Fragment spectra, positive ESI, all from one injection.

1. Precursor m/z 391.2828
101.060|9 [C5H9O2+] 105.072|18 131.085|9 [C10H11+] 145.103|9 159.117|10 [C12H15+] 213.165|17 239.182|17 254.201|100 255.211|41 [C19H27+ (C5H12O4 lost)] 355.255|19
Assignment: The ion is C24H39O4+. Likely class: Steroids and steroid derivatives. This scan alone may not settle the call. It comes off at 5.4 min.

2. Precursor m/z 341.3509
130.161|29 131.163|4 158.193|9 159.189|3 186.222|67 [C12H28N+ (C9H17NO lost)] 187.225|6 229.229|3 [C13H29N2O+ (C8H16 lost)] 341.351|100 [C21H45N2O+ precursor]
Assignment: Best ion formula, uncertain: C21H45N2O+. Likely class: Organic carbonic acids and derivatives. This scan alone may not settle the call. It comes off at 7.8 min.
Candidates for C21H44N2O [M+H]+, with the chance of each: 1-dodecyl-3-octylurea, CCCCCCCCCCCCNC(=O)NCCCCCCCC, p=0.16; none of these, p=0.84

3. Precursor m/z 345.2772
123.117|8 [C9H15+] 147.118|18 159.120|26 161.132|14 [C12H17+ (C11H20O2 lost)] 173.130|20 199.156|10 213.164|9 [C16H21+ (C7H16O2 lost)] 255.211|100 [C19H27+ (C4H10O2 lost)] 256.212|21 327.087|12
Assignment: Best ion formula, uncertain: C23H37O2+. It comes off at 5.5 min.

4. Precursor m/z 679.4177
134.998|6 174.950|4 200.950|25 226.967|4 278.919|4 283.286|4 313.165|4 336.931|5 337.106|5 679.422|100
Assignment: Best ion formula, uncertain: C39H60NaO8+. This scan alone may not settle the call. It comes off at 7.4 min.

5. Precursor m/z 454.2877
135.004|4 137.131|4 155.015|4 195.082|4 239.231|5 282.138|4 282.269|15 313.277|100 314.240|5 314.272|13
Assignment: The ion is C21H45NO7P+. This scan alone may not settle the call. It comes off at 5.8 min.

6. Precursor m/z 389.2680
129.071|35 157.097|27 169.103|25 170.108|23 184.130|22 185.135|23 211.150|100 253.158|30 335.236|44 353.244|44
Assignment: The ion is C24H37O4+. This scan alone may not settle the call. It comes off at 5.1 min.

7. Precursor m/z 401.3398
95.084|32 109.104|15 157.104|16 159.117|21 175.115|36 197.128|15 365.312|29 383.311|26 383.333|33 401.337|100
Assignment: The ion is C27H45O2+. It comes off at 8.0 min.

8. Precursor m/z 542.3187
104.107|12 [C5H14NO+] 146.982|10 [C2H5NaO4P+] 148.004|16 184.075|100 [C12H10NO+] 185.069|8 442.339|4 [C23H50NNaO3P+ (C3O4 lost)] 480.489|4 483.239|23 484.247|5 [C22H40NNaO7P+ (C4H10 lost)] 526.331|5
Assignment: Best ion formula, uncertain: C26H50NNaO7P+. Likely class: Glycerophospholipids. It comes off at 5.7 min.

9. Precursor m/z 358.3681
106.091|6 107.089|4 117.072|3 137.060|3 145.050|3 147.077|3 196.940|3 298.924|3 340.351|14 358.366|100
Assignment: The ion is C22H48NO2+. This scan alone may not settle the call. It comes off at 6.1 min.

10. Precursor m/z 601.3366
98.985|10 [H4O4P+] 119.835|9 155.014|40 173.021|20 [C3H10O6P+] 200.943|9 [C2H2O9P+] 225.011|7 261.047|11 309.009|7 341.303|100 [C21H41O3+] 342.306|46
Assignment: Probably LPI 18:0, C27H53O12P, as [M+H]+. It comes off at 6.7 min.

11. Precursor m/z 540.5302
200.952|23 256.263|100 [C16H34NO+] 257.266|18 283.261|18 [C18H35O2+] 284.276|23 284.302|25 311.291|78 [C20H39O2+] 312.294|25 313.284|10 540.531|46 [C34H70NO3+ precursor]
Assignment: Best ion formula, uncertain: C34H70NO3+. This scan alone may not settle the call. It comes off at 7.9 min.

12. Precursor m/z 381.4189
111.045|2 159.189|2 184.079|2 213.231|11 [C13H29N2+ (C12H24 lost)] 214.223|2 241.268|2 381.417|100 [C25H53N2+ precursor]
Assignment: Best ion formula, uncertain: C25H53N2+. This scan alone may not settle the call. It comes off at 7.0 min.

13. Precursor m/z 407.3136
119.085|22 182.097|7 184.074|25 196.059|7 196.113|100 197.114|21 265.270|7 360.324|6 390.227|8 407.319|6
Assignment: The ion is C23H44NaO4+. This ion alone may not settle the call. It comes off at 7.7 min.

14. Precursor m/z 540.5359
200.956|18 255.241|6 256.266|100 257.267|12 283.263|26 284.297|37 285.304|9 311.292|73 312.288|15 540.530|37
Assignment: Best ion formula, uncertain: C34H70NO3+. This scan alone may not settle the call. It comes off at 7.9 min.

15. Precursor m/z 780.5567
146.987|32 174.959|5 184.074|100 185.085|9 226.951|8 263.238|5 [C18H31O+] 575.477|5 [C33H68O5P+] 598.479|8 721.476|11 [C41H70O8P+ (C3H9N lost)] 722.484|5
Assignment: Probably PC 36:5, C44H78NO8P, as [M+H]+. It comes off at 7.0 min.

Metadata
Source given for the study: animalia
Instrument: maXis
Preparation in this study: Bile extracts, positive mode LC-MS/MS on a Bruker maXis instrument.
Material: bile
Method: positive mode LC-MS/MS, maXis
Data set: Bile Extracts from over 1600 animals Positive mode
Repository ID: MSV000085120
